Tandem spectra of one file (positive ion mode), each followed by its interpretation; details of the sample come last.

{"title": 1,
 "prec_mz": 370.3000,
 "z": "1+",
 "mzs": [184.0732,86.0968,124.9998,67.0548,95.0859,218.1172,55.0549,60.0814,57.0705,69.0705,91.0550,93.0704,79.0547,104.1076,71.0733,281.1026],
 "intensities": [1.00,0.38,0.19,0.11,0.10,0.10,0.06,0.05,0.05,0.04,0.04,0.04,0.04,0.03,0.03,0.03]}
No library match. No formula scored well. Low-mass fragments fit 95.0859 C7H11+, 86.0968 C5H12N+, 67.0548 C5H7+, 60.0814 C3H10N+, 55.0549 C4H7+. Observed at 372 s.

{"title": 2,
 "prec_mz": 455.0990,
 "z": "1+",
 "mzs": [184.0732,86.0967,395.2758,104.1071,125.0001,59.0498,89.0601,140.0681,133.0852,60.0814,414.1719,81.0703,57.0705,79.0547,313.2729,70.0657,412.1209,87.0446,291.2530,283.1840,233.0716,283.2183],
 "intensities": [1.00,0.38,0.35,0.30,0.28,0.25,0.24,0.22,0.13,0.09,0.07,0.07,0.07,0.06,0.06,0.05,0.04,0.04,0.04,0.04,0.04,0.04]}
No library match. No formula scored well. Low-mass fragments fit 104.1071 C5H14NO+, 89.0601 C4H9O2+, 86.0967 C5H12N+, 81.0703 C6H9+, 79.0547 C6H7+, 60.0814 C3H10N+, 59.0498 C3H7O+, 57.0705 C4H9+. Observed at 373 s.

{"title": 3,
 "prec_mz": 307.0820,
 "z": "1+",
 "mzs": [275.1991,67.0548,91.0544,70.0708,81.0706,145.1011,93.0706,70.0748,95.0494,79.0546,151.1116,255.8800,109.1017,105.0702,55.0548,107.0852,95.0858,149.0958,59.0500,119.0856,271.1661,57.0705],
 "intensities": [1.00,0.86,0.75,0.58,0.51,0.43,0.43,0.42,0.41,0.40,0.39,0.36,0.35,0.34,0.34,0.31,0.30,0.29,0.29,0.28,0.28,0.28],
 "assignment": ["","C5H7+","C7H7+","","C6H9+","C11H13+","C7H9+","","C6H7O+","C6H7+","","","","C8H9+","C4H7+","C8H11+","C7H11+","","C3H7O+","C9H11+","","C4H9+"]}
Best ion formula, uncertain: C15H15O7+. This spectrum alone may not be enough to confirm it. Confidence 0.64. Observed at 373 s.

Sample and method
Species: Papio
MS platform: Q Exactive
Preparation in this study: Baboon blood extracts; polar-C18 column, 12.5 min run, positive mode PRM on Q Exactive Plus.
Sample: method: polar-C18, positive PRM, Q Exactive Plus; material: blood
Study: Massive UTEP BB Pos PRM 04192019
Repository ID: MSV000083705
